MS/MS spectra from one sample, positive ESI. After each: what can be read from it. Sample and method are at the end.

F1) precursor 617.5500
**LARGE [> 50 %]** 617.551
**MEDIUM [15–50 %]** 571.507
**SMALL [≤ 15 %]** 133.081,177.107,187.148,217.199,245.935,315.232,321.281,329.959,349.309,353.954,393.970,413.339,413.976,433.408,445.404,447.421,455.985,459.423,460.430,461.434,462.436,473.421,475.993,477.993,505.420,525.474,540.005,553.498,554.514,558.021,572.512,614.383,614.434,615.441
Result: Ion formula C40H73O4+; adduct and structure open. This scan alone may not settle the call. It comes off at 5.3 min.

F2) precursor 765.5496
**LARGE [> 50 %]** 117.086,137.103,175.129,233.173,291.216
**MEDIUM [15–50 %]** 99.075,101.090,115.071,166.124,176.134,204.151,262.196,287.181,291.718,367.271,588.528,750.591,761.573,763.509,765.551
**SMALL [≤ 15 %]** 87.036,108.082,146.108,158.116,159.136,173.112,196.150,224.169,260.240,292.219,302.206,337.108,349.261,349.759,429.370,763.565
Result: Low-mass fragments fit 166.124 C10H16NO+, 108.082 C7H10N+. It comes off at 6.1 min.

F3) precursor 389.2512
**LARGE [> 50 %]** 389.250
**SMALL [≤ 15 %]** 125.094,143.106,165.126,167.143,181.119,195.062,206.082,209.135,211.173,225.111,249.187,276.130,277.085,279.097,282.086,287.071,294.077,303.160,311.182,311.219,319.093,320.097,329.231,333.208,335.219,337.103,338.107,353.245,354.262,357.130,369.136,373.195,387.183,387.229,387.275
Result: Precursor loses 3 H2O to 335.219, C2H4O2 to 329.231. It comes off at 3.2 min.

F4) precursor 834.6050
**LARGE [> 50 %]** 157.117,175.130,186.121,215.145,233.175 [C12H25O4+],244.165,273.186 [C18H25O2+],302.207,505.330 [C26H50O7P+],563.375
**MEDIUM [15–50 %]** 99.075,115.071,117.087,173.078,255.153,291.216 [C15H31O5+],302.709,331.225 [C21H31O3+],360.251 [C22H34NO3+],389.256,445.275,447.291,448.308,476.333 [C28H46NO5+],506.339 [C29H49NO4P+],561.360,564.381,621.421,622.417 [C35H61NO6P+],679.463 [C39H68O7P+],680.474,737.499,795.542,796.547,805.075,805.570 [C47H82O8P+ (loss of CH3N)]
Result: Ion formula probably C48H85NO8P+. This scan alone may not settle the call. It comes off at 6.4 min.

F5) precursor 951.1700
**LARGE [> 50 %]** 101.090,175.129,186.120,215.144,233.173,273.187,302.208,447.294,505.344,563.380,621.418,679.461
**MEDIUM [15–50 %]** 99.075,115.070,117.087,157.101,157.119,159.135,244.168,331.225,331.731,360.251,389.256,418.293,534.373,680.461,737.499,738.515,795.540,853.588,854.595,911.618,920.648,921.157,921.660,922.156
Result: Precursor loses CH2O to 921.157. Low-mass fragments fit 157.101 C12H13+. It comes off at 7.1 min.

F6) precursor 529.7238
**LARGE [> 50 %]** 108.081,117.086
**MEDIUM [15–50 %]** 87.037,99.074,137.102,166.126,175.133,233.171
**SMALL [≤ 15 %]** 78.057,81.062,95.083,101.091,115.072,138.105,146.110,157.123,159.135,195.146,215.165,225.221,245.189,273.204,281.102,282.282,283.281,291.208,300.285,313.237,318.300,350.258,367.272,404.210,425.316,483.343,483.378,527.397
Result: Low-mass fragments fit 157.123 C9H17O2+, 108.081 C7H10N+. It comes off at 6.4 min.

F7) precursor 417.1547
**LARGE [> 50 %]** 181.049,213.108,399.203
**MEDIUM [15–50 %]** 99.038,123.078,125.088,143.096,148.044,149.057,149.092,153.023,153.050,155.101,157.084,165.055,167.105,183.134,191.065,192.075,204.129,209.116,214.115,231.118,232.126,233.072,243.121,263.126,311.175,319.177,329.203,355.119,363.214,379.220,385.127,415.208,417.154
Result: Ion formula probably C22H25O8+. The call may need more than this one scan. Some main peaks are unassigned, so the spectrum may be mixed. It comes off at 3.2 min.

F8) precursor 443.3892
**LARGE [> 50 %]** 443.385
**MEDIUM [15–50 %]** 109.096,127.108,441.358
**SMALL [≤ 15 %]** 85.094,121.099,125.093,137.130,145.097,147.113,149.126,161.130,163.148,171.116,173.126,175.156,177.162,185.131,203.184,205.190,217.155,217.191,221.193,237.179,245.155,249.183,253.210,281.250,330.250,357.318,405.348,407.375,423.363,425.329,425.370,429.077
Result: Ion formula probably C30H51O2+. It comes off at 6.0 min.

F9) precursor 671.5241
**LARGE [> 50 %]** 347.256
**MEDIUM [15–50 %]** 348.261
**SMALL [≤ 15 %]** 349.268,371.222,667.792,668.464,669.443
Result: Ion formula probably C40H72NaO6+. Class: Prenol lipids. It comes off at 5.4 min.

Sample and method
Organism or sample type: Homo sapiens
MS platform: maXis
This injection: material: skin; clinical group: healthy
Dataset: DrugMetabolism
Accession: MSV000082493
